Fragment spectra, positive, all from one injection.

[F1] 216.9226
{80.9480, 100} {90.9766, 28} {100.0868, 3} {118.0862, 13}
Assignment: Likely salt cluster ion: C2O2ClF3Na3+. (p = 0.97). RT 19 s.

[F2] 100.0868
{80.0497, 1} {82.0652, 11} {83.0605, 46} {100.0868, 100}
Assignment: Ion C4H10N3+, likely [M+H]+ of C4H9N3; structure open. A better scan would help confirm this. (p = 0.86). RT 20 s.
Peak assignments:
- 100.0868 precursor
- 83.0605 C4H7N2+ loss of NH3

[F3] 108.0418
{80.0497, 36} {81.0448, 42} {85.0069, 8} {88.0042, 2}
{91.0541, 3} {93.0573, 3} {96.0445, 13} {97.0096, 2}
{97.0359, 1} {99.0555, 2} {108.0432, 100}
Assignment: Not annotated. RT 21 s.

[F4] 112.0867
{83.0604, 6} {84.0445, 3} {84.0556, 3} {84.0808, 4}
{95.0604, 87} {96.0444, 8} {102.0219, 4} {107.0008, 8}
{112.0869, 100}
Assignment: Ion C5H10N3+, likely [M+H]+ of C5H9N3; structure open. (p = 0.86). RT 21 s.
Ranked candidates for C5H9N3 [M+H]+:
- 5-imino-3,4-dihydro-2H-pyridin-6-amine, N=C1CCCN=C1N: 6%
- 2,5-dihydropyrrole-1-carboximidamide, N=C(N)N1CC=CC1: 4%
- none of these: 90%
Peak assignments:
- 112.0869 precursor
- 95.0604 C5H7N2+ loss of NH3
- 83.0604 C4H7N2+ loss of CH3N

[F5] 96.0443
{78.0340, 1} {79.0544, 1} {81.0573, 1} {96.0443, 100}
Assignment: Ion C5H6NO+, likely [M+H]+ of C5H5NO; structure open. RT 22 s.

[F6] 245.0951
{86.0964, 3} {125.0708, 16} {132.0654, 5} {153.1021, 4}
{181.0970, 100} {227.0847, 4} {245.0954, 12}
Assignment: Tentatively Cyclo(L-Pro-OMet), C[S+]([O-])CCC1NC(=O)C2CCCN2C1=O or a related isomer (C10H16N2O3S, [M+H]+). Likely class: Carboxylic acids and derivatives. (p = 0.62). RT 25 s.
Ranked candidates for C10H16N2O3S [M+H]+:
- Cyclo(L-Pro-OMet), C[S+]([O-])CCC1NC(=O)C2CCCN2C1=O: 62%
- none of these: 38%
Peak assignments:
- 245.0954 precursor
- 181.0970 C9H13N2O2+ loss of CH4OS
- 132.0654 C5H10NO3+
- 125.0708 C6H9N2O+

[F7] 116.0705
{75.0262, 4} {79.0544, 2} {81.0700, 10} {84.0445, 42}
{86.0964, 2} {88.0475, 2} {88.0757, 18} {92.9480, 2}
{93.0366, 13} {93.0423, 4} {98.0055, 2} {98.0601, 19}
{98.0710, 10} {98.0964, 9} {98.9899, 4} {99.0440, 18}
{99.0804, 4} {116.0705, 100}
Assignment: Ion C5H10NO2+, likely [M+H]+ of C5H9NO2; structure open. (p = 0.79). RT 26 s.
Peak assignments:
- 116.0705 precursor
- 99.0440 C5H7O2+ loss of NH3
- 98.0601 C5H8NO+ loss of H2O
- 88.0757 C4H10NO+ loss of CO
- 84.0445 C4H6NO+ loss of CH4O

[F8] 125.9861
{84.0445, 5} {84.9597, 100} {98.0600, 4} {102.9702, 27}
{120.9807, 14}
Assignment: Likely calcium adduct ion: CaC3H4NO2+. (p = 0.65). RT 27 s.

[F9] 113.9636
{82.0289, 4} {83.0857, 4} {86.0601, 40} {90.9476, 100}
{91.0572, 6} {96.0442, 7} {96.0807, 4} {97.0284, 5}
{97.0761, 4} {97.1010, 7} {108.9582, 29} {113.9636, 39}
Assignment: No confident match or formula. RT 28 s.

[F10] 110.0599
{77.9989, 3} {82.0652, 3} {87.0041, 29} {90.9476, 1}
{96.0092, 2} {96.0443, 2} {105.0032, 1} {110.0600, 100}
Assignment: Ion formula probably C6H8NO+. RT 30 s.

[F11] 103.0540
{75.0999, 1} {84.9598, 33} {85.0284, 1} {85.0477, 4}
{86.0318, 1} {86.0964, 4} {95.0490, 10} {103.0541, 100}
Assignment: Unknown. RT 32 s.

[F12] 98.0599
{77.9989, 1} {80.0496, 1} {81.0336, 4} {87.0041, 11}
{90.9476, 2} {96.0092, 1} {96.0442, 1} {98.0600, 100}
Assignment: Ion C5H8NO+, likely [M+H]+ of C5H7NO; structure open. RT 32 s.

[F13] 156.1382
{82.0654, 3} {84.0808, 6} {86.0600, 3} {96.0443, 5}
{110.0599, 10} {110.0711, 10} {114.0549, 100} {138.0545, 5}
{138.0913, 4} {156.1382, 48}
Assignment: The ion is C9H18NO+. A better scan would help confirm this. Much of the strong signal is not assigned to this ion. RT 33 s.

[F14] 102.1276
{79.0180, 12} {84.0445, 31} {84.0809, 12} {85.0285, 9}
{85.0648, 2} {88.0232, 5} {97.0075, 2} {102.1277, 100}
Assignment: Ion formula probably C6H16N+. RT 34 s.

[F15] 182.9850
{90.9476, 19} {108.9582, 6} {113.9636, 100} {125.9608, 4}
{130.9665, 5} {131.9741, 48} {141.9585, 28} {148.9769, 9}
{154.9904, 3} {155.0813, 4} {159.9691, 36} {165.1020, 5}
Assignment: Likely iron adduct ion: FeC5H7N2O2+. (p = 0.91). RT 36 s.

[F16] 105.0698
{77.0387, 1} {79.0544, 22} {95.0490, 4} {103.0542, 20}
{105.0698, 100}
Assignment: The ion is C8H9+. RT 37 s.

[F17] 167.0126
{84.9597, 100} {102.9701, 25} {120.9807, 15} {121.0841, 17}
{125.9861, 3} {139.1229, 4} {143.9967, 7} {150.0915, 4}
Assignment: Likely inorganic or metal-containing ion. (p = 0.80). RT 38 s.

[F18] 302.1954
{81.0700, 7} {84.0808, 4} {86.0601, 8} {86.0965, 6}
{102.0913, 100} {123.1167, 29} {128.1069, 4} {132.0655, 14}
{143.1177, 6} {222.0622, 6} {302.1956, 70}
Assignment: [M+H]+ of C15H27NO5; best candidate, uncertain: CC1(C)CC(OC(=O)CCC(=O)O)CC(C)(C)N1CCO. (p = 0.56). RT 41 s.
Ranked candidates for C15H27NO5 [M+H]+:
- CC1(C)CC(OC(=O)CCC(=O)O)CC(C)(C)N1CCO: 56%
- CC1(C)CC(O)CC(C)(C)N1CCOC(=O)CCC(=O)O: 7%
- CCON1C(C)(C)CC(OC(=O)CCC(=O)O)CC1(C)C: 3%
- none of these: 34%
Peak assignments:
- 302.1956 precursor
- 132.0655 C5H10NO3+
- 128.1069 C7H14NO+
- 123.1167 C9H15+
- 102.0913 C5H12NO+
- 86.0965 C5H12N+
- 86.0601 C4H8NO+
- 81.0700 C6H9+

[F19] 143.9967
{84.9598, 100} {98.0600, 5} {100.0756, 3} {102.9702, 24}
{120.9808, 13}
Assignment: Likely calcium adduct ion: CaC3H6NO3+. (p = 0.58). RT 42 s.

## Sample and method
Species: Homo sapiens
Mass spectrometer: Q Exactive
Run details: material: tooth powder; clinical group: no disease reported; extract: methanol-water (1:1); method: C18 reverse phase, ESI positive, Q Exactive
Project: phase2 1000 teeth
Keywords: Teeth, Stains
